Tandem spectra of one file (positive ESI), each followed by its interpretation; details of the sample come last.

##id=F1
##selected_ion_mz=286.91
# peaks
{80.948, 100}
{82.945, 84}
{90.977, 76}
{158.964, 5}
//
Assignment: Reads as inorganic or metal-containing ion. (p = 0.80). Elutes at 2.8 min.

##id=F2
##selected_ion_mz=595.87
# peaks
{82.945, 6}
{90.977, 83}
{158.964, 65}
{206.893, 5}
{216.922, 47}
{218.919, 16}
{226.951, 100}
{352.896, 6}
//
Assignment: Reads as inorganic or metal-containing ion. (p = 0.80). Elutes at 2.8 min.

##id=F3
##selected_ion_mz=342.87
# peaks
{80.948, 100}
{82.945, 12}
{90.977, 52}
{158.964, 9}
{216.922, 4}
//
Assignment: Reads as inorganic or metal-containing ion. (p = 0.80). Elutes at 2.8 min.

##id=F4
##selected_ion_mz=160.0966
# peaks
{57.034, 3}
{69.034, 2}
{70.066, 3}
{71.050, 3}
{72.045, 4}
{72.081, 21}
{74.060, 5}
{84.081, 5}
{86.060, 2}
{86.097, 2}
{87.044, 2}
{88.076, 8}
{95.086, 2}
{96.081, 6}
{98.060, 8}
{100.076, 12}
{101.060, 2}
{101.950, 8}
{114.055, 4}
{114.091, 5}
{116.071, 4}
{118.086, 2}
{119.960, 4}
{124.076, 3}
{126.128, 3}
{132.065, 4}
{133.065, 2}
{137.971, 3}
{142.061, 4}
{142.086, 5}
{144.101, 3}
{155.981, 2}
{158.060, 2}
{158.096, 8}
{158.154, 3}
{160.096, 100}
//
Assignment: By mass alone: 132.065 C5H10NO3+, 118.086 C5H12NO2+, 116.071 C5H10NO2+, 114.091 C6H12NO+, 114.055 C5H8NO2+, 101.060 C5H9O2+, 100.076 C5H10NO+, 98.060 C5H8NO+, 96.081 C6H10N+, 95.086 C7H11+, 88.076 C4H10NO+, 87.044 C4H7O2+, 86.097 C5H12N+, 86.060 C4H8NO+, 84.081 C5H10N+, 74.060 C3H8NO+, 72.081 C4H10N+, 72.045 C3H6NO+, 71.050 C4H7O+, 70.066 C4H8N+, 69.034 C4H5O+. Elutes at 2.9 min.

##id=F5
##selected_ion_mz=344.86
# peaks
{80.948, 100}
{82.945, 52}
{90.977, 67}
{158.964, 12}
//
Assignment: Reads as inorganic or metal-containing ion. (p = 0.80). Elutes at 2.8 min.

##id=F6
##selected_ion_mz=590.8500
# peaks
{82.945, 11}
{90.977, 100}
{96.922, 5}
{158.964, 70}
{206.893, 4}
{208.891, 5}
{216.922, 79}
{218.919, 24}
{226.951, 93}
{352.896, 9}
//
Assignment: Reads as inorganic or metal-containing ion. (p = 0.80). Elutes at 2.8 min.

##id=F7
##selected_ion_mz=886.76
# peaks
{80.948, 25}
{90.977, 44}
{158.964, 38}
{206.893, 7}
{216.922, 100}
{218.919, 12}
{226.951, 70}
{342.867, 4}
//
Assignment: Probably not a sample metabolite as such: salt cluster ion, C11H11O22Cl2Na14+. (p = 0.71). Elutes at 2.8 min.

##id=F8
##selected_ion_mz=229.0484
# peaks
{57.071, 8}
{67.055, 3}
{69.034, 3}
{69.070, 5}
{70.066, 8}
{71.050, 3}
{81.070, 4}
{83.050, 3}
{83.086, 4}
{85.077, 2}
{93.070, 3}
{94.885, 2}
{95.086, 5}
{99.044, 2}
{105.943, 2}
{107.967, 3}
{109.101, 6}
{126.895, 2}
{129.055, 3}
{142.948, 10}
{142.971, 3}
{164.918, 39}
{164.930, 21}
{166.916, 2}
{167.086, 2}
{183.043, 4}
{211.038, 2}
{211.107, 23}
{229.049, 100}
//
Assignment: By mass alone: 99.044 C5H7O2+, 93.070 C7H9+, 83.050 C5H7O+, 71.050 C4H7O+, 70.066 C4H8N+, 69.070 C5H9+, 69.034 C4H5O+, 67.055 C5H7+. Elutes at 2.9 min.

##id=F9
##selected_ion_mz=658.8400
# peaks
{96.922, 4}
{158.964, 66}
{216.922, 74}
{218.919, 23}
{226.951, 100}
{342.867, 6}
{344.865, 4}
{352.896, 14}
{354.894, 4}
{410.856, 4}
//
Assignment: Reads as inorganic or metal-containing ion. (p = 0.65). Elutes at 2.8 min.

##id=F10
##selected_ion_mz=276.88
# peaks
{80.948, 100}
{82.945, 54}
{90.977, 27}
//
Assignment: Reads as inorganic or metal-containing ion. (p = 0.80). Elutes at 2.8 min.

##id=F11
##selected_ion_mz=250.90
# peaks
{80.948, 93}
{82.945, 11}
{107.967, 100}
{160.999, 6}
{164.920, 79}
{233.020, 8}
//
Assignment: Reads as inorganic or metal-containing ion. (p = 0.80). Elutes at 2.8 min.

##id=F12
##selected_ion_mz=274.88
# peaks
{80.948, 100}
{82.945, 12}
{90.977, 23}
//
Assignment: Reads as inorganic or metal-containing ion. (p = 0.80). Elutes at 2.8 min.

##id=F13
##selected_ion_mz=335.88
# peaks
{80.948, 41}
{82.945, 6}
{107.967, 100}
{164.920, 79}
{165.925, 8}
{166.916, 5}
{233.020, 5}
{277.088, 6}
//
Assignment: Reads as inorganic or metal-containing ion. (p = 0.80). Elutes at 2.8 min.

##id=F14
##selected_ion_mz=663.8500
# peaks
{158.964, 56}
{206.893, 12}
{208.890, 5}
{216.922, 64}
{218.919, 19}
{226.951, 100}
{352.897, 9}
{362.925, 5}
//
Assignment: Reads as inorganic or metal-containing ion. (p = 0.80). Elutes at 2.8 min.

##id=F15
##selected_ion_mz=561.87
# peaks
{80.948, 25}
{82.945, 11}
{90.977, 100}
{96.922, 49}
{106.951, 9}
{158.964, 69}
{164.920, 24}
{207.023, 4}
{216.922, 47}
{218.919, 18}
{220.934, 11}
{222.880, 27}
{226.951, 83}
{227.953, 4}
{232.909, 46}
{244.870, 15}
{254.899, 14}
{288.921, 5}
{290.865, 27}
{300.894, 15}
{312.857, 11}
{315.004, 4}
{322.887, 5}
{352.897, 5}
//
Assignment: Reads as inorganic or metal-containing ion. (p = 0.80). Elutes at 2.8 min.

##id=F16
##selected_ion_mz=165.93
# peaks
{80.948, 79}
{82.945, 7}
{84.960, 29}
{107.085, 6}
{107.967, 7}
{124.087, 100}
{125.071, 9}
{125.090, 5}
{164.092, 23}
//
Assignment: No confident match or formula. Elutes at 2.8 min.

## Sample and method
Organism: Nostoc punctiforme
Mass spectrometer: Q Exactive
Preparation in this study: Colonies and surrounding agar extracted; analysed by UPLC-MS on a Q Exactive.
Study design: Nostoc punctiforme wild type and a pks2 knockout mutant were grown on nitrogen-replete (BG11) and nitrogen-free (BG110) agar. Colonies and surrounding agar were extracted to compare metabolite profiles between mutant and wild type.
Medium: BG11 agar (with nitrogen)
Extract: colony and surrounding agar
Genotype: pks2 knockout
Strain: ATCC 29133 (PCC 73102)
Project: Nostoc punctiforme ATCC 29133
Repository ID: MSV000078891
